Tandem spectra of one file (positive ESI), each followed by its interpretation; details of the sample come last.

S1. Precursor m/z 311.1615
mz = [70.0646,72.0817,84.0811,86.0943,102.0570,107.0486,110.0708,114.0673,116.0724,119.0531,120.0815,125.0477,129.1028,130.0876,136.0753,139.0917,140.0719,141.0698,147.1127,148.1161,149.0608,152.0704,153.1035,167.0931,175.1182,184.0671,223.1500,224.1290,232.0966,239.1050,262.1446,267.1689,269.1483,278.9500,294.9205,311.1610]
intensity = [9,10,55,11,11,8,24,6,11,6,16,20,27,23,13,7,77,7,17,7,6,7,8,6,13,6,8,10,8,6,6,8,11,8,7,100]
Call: Likely formula C15H22N2O5 ([M+H]+, ion C15H23N2O5+). Class: Carboxylic acids and derivatives. A better scan would help confirm this. Retention 158 s.
Annotated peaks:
70.0646 = C4H8N+
72.0817 = C4H10N+
84.0811 = C5H10N+
107.0486 = C7H7O+
120.0815 = C8H10N+ (loss of C7H13NO5)
125.0477 = C6H7NO2+•
129.1028 = C6H13N2O+ (loss of C9H10O4)
130.0876 = C6H12NO2+ (loss of C9H11NO3)
136.0753 = C8H10NO+ (loss of C7H13NO4)
140.0719 = C7H10NO2+ (loss of C8H13NO3)
141.0698 = C11H9+ (loss of C4H14N2O5)
147.1127 = C6H15N2O2+ (loss of C9H8O3)
149.0608 = C9H9O2+ (loss of C6H14N2O3)
152.0704 = C8H10NO2+ (loss of C7H13NO3)
153.1035 = C8H13N2O+ (loss of C7H10O4)
167.0931 = C6H15O5+ (loss of C9H8N2)
224.1290 = C12H18NO3+ (loss of C3H5NO2)
232.0966 = C13H14NO3+ (loss of C2H9NO2)
239.1050 = C11H15N2O4+ (loss of C4H8O)
311.1610 = C15H23N2O5+ (precursor)

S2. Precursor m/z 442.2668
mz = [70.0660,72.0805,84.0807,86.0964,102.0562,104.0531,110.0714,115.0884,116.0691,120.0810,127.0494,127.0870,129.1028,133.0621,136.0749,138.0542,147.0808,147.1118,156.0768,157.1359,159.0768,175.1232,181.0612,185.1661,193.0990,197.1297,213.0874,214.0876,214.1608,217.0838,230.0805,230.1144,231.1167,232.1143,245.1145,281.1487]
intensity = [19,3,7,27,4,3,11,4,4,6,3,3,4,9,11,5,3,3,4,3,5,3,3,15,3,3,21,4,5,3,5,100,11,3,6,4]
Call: Likely formula C20H35N5O6 ([M+H]+, ion C20H36N5O6+). Retention 158 s.
Annotated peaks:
70.0660 = C4H8N+
84.0807 = C5H10N+
86.0964 = C5H12N+
102.0562 = C4H8NO2+
110.0714 = C5H8N3+
120.0810 = C8H10N+
129.1028 = C6H13N2O+
133.0621 = C4H9N2O3+
136.0749 = C6H8N4+•
159.0768 = C6H11N2O3+
185.1661 = C10H21N2O+
213.0874 = C9H13N2O4+
214.0876 = C13H12NO2+
214.1608 = C15H20N+
230.1144 = C9H16N3O4+
245.1145 = C10H17N2O5+ (loss of C10H19N3O)

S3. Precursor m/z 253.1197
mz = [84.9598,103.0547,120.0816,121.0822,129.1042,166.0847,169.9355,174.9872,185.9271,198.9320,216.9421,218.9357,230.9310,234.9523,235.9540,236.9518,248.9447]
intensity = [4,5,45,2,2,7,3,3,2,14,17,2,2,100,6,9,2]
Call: Tentative composition C12H17N2O4+. Some main peaks are unassigned, so the spectrum may be mixed. Retention 101 s.

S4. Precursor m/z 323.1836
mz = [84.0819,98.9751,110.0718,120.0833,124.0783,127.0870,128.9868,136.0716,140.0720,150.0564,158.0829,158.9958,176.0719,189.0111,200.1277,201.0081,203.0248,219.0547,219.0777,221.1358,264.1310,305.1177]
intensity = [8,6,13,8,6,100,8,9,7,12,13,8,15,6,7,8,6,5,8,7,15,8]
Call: Fragments with one fitting formula: 84.0819 C5H10N+. Retention 44 s.

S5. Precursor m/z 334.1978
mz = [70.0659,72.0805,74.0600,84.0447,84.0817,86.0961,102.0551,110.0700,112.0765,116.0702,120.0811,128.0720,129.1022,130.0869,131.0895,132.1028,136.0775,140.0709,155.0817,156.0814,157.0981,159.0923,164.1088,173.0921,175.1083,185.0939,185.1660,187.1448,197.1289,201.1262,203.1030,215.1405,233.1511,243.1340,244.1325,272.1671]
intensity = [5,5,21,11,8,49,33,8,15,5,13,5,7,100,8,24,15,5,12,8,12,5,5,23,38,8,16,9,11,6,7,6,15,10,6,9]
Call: Tentative composition C14H28N3O6+. This ion alone may not settle the call. Retention 155 s.
Annotated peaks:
70.0659 = C4H8N+
72.0805 = C4H10N+
74.0600 = C3H8NO+
84.0447 = C4H6NO+
84.0817 = C5H10N+
86.0961 = C5H12N+
102.0551 = C4H8NO2+
112.0765 = C6H10NO+
116.0702 = C5H10NO2+
120.0811 = C8H10N+
128.0720 = C6H10NO2+
129.1022 = C6H13N2O+
130.0869 = C6H12NO2+
132.1028 = C6H14NO2+
140.0709 = C7H10NO2+ (loss of C7H18N2O4)
155.0817 = C7H11N2O2+ (loss of C7H17NO4)
156.0814 = C11H10N+ (loss of C3H18N2O6)
157.0981 = C7H13N2O2+ (loss of C7H15NO4)
159.0923 = C10H11N2+ (loss of C4H17NO6)
173.0921 = C7H13N2O3+ (loss of C7H15NO3)
175.1083 = C7H15N2O3+ (loss of C7H13NO3)
185.0939 = C8H13N2O3+ (loss of C6H15NO3)
185.1660 = C10H21N2O+ (loss of C4H7NO5)
187.1448 = C9H19N2O2+ (loss of C5H9NO4)
197.1289 = C10H17N2O2+ (loss of C4H11NO4)
203.1030 = C8H15N2O4+ (loss of C6H13NO2)
215.1405 = C10H19N2O3+ (loss of C4H9NO3)
233.1511 = C10H21N2O4+ (loss of C4H7NO2)
243.1340 = C11H19N2O4+ (loss of C3H9NO2)

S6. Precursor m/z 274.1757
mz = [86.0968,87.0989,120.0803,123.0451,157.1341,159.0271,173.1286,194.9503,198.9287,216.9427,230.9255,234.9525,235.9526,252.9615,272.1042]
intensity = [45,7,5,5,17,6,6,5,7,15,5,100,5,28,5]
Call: Fragments with one fitting formula: 86.0968 C5H12N+. Retention 75 s.

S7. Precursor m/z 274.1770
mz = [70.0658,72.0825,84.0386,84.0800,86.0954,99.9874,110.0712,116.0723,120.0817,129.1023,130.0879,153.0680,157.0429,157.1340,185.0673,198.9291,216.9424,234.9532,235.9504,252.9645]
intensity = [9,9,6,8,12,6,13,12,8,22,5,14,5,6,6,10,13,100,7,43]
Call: Tentative composition C12H24N3O4+. The call may need more than this one scan. Some main peaks are unassigned, so the spectrum may be mixed. Retention 140 s.

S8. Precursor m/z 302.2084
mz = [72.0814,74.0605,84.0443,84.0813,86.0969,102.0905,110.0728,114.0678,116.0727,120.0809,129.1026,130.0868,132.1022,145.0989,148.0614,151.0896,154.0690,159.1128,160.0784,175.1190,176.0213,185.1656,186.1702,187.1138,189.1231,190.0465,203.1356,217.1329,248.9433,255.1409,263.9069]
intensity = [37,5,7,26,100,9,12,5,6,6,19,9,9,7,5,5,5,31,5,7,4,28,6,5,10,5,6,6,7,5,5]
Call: [M+H]+ of C14H27N3O4; a weak lead is Val-Ala-Ile, CCC(C)C(NC(=O)C(C)NC(=O)C(N)C(C)C)C(=O)O or something close to it. Class: Polypeptides. Retention 146 s.
Annotated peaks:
72.0814 = C4H10N+
74.0605 = C3H8NO+
84.0443 = C4H6NO+
84.0813 = C5H10N+
86.0969 = C5H12N+
120.0809 = C8H10N+ (loss of C6H18N2O4)
129.1026 = C6H13N2O+ (loss of C8H15NO3)
130.0868 = C6H12NO2+ (loss of C8H16N2O2)
132.1022 = C6H14NO2+ (loss of C8H14N2O2)
148.0614 = C5H10NO4+ (loss of C9H18N2)
159.1128 = C7H15N2O2+ (loss of C7H13NO2)
185.1656 = C10H21N2O+ (loss of C4H7NO3)
189.1231 = C8H17N2O3+ (loss of C6H11NO)
217.1329 = C13H17N2O+ (loss of CH11NO3)

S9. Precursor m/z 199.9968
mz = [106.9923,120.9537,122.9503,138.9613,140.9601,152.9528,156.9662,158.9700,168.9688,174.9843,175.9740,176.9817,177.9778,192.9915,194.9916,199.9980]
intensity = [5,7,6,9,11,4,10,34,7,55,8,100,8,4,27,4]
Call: Likely inorganic or metal-containing ion. Retention 108 s.

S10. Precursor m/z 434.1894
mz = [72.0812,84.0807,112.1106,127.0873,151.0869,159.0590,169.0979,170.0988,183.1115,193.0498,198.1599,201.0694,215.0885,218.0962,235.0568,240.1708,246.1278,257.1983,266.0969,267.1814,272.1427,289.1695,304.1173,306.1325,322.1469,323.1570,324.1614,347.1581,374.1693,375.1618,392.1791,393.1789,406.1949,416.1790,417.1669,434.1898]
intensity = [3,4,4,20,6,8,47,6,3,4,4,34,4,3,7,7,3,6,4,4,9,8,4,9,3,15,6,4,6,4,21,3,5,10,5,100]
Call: Likely formula C17H31N5O4S2 ([M+H]+, ion C17H32N5O4S2+). Class: Carboxylic acids and derivatives. Retention 53 s.
Annotated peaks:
72.0812 = C4H10N+
84.0807 = C5H10N+
127.0873 = C6H11N2O+
151.0869 = C8H11N2O+
159.0590 = C6H11N2OS+
169.0979 = C8H13N2O2+
193.0498 = C10H9O4+
198.1599 = C10H20N3O+
215.0885 = C14H15S+
235.0568 = C8H15N2O2S2+ (loss of C9H17N3O2)
240.1708 = C12H22N3O2+ (loss of C5H10N2O2S2)
246.1278 = C10H20N3O2S+ (loss of C7H12N2O2S)
257.1983 = C12H25N4O2+ (loss of C5H7NO2S2)
266.0969 = C12H16N3O2S+ (loss of C5H16N2O2S)
267.1814 = C13H23N4O2+ (loss of C4H9NO2S2)
272.1427 = C12H22N3O2S+ (loss of C5H10N2O2S)
289.1695 = C12H25N4O2S+ (loss of C5H7NO2S)
306.1325 = C12H24N3O2S2+ (loss of C5H8N2O2)
347.1581 = C14H27N4O2S2+ (loss of C3H5NO2)
374.1693 = C15H28N5O2S2+ (loss of C2H4O2)
392.1791 = C15H30N5O3S2+ (loss of C2H2O)
406.1949 = C16H32N5O3S2+ (loss of CO)
416.1790 = C17H30N5O3S2+ (loss of H2O)
434.1898 = C17H32N5O4S2+ (precursor)

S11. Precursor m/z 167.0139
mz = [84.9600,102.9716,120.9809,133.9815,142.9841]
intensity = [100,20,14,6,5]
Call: Likely inorganic or metal-containing ion. Retention 100 s.

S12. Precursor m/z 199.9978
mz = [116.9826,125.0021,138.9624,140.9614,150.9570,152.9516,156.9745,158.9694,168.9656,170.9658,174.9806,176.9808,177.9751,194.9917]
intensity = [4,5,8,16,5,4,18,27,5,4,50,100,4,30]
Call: Likely inorganic or metal-containing ion. Retention 84 s.

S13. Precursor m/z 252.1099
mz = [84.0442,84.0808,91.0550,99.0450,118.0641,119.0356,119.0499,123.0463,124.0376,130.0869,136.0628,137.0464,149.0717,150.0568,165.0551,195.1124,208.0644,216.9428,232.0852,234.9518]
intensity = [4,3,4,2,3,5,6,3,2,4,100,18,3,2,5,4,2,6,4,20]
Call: [M+H]+ of C10H13N5O3, probably Deoxyadenosine, Nc1ncnc2c1ncn2C1CC(O)C(CO)O1. Retention 39 s.
Chance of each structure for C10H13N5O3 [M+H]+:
Deoxyadenosine, Nc1ncnc2c1ncn2C1CC(O)C(CO)O1 (74%)
something else (26%)
Annotated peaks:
91.0550 = C7H7+ (loss of C3H7N5O3)
119.0356 = C5H3N4+ (loss of C5H11NO3)
136.0628 = C5H6N5+ protonated adenine
137.0464 = C5H5N4O+ (loss of C5H9NO2)

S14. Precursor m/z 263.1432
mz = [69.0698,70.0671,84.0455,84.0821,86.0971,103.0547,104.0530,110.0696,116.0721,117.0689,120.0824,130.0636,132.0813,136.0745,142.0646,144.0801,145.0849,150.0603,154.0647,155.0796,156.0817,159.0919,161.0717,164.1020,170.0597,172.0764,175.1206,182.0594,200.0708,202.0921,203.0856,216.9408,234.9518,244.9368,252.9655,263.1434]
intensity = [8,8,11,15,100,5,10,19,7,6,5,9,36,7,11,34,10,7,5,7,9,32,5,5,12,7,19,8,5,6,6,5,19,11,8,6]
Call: [M+H]+ of C11H22N2O3S; a weak lead is H-Ile-Met-OH, CCC(C)C(N)C(=O)NC(CCSC)C(=O)O or something close to it. Class: Carboxylic acids and derivatives. Retention 153 s.
Annotated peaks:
69.0698 = C5H9+ (loss of C6H14N2O3S)
84.0455 = C4H6NO+ (loss of C7H17NO2S)
84.0821 = C5H10N+ (loss of C6H13NO3S)
86.0971 = C5H12N+ (loss of C6H11NO3S)
103.0547 = C8H7+ (loss of C3H16N2O3S)
104.0530 = C4H10NS+ (loss of C7H13NO3)
116.0721 = C5H10NO2+ (loss of C6H13NOS)
132.0813 = C9H10N+ (loss of C2H13NO3S)
142.0646 = C10H8N+ (loss of CH15NO3S)
159.0919 = C10H11N2+ (loss of CH12O3S)
203.0856 = C8H15N2O2S+ (loss of C3H8O)
263.1434 = C11H23N2O3S+ (precursor)

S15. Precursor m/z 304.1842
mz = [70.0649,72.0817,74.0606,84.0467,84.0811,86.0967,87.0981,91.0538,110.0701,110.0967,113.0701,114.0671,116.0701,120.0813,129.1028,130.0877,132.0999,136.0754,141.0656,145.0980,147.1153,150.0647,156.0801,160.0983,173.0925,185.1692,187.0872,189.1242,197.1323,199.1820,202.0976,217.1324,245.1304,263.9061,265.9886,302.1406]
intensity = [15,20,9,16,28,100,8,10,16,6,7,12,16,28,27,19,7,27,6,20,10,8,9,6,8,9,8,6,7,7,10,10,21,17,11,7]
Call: Fragments with one fitting formula: 120.0813 C8H10N+, 116.0701 C5H10NO2+, 110.0967 C7H12N+, 91.0538 C7H7+, 86.0967 C5H12N+, 84.0811 C5H10N+, 74.0606 C3H8NO+, 72.0817 C4H10N+, 70.0649 C4H8N+. Retention 155 s.

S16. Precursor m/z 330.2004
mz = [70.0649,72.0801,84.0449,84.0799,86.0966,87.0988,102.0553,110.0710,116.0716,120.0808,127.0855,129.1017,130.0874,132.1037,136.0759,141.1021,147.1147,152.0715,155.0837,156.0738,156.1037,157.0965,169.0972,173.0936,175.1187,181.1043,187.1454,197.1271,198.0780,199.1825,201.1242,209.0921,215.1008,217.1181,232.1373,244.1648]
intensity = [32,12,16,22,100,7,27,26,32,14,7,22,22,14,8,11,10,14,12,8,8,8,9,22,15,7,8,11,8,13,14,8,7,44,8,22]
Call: Fragments with one fitting formula: 130.0874 C6H12NO2+, 120.0808 C8H10N+, 116.0716 C5H10NO2+, 110.0710 C5H8N3+, 102.0553 C4H8NO2+, 86.0966 C5H12N+, 84.0449 C4H6NO+, 72.0801 C4H10N+, 70.0649 C4H8N+. Retention 159 s.

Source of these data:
Sample origin: Mus musculus
Instrument: maXis
Preparation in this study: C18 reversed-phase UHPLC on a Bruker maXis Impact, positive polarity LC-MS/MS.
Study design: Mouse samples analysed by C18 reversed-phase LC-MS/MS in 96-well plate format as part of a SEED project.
Run details: method: C18 reversed-phase UHPLC, positive mode, maXis Impact
Study: SEED - select analysis files
